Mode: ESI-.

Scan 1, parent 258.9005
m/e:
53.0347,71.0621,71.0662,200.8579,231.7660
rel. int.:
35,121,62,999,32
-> Likely inorganic or metal-containing ion. Retention time: 1501 s. CE 21.5.

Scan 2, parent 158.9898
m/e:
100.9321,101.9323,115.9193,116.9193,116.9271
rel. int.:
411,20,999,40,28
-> Likely inorganic or metal-containing ion. The spectrum may be mixed. Retention time: 1501 s. CE 21.5.

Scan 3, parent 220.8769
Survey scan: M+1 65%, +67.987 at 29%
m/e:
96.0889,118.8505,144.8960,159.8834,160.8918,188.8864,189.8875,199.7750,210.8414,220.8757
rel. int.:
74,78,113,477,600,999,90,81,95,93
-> Likely inorganic or metal-containing ion. Retention time: 1501 s. CE 21.5.

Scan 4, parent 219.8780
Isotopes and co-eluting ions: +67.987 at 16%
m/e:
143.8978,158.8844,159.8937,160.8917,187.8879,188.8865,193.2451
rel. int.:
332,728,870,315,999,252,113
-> Likely inorganic or metal-containing ion. Retention time: 1501 s. CE 21.5.

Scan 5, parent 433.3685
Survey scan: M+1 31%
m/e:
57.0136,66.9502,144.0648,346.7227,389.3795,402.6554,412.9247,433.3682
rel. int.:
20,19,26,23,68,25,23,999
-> Tentative composition C28H49O3-. Retention time: 1502 s. CE 21.5.

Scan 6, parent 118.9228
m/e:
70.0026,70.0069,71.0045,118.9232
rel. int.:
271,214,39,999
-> Likely inorganic or metal-containing ion. A better scan would help confirm this. The spectrum may be mixed. Retention time: 1502 s. CE 21.5.

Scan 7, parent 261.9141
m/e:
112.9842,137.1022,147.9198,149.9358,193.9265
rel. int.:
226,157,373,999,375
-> Likely inorganic or metal-containing ion. Retention time: 1502 s. CE 21.5.

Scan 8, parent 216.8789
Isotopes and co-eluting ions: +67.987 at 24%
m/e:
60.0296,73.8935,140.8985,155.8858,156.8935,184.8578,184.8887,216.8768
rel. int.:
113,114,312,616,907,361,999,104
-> Likely inorganic or metal-containing ion. Retention time: 1502 s. CE 21.5.

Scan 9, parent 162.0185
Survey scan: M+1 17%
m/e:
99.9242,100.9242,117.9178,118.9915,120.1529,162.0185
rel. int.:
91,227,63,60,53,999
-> Likely inorganic or metal-containing ion. Retention time: 1503 s. CE 21.5.

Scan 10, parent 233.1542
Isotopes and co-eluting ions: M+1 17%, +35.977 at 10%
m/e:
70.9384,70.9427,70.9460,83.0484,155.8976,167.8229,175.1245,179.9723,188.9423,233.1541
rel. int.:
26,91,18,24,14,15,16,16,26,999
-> Likely inorganic or metal-containing ion. A better scan would help confirm this. Retention time: 1503 s. CE 21.5.

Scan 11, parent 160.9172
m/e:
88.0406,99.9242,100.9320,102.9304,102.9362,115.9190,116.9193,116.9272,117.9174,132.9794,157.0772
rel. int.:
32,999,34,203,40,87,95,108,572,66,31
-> Likely inorganic or metal-containing ion. The spectrum may be mixed. Retention time: 1503 s. CE 21.5.

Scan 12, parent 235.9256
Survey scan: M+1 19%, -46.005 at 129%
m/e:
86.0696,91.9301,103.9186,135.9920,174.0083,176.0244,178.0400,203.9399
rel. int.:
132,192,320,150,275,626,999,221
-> Likely inorganic or metal-containing ion. A better scan would help confirm this. Retention time: 1504 s. CE 21.5.

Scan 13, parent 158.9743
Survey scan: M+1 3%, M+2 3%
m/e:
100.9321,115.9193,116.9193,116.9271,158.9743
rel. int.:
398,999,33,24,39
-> Likely inorganic or metal-containing ion. Retention time: 1504 s. CE 21.5.

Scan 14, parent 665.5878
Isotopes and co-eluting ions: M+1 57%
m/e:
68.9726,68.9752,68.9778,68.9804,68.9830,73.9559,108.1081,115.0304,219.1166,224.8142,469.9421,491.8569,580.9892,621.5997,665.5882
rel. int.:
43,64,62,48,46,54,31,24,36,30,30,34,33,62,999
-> Likely inorganic or metal-containing ion. Retention time: 1504 s. CE 21.5.

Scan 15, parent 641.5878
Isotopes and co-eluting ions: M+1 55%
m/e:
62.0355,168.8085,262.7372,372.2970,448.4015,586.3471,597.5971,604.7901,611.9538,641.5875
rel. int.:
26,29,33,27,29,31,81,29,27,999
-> Tentative composition C43H77O3-. A better scan would help confirm this. Retention time: 1505 s. CE 21.5.

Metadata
Sample origin: Solanum lycopersicum
Acquired on: Thermo Q Exactive Plus Orbitrap
Strain: Moneymaker
Material: roots
Treatment: control (no waterlogging)
Extract: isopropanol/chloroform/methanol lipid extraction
Method: C30 reversed phase, negative mode
This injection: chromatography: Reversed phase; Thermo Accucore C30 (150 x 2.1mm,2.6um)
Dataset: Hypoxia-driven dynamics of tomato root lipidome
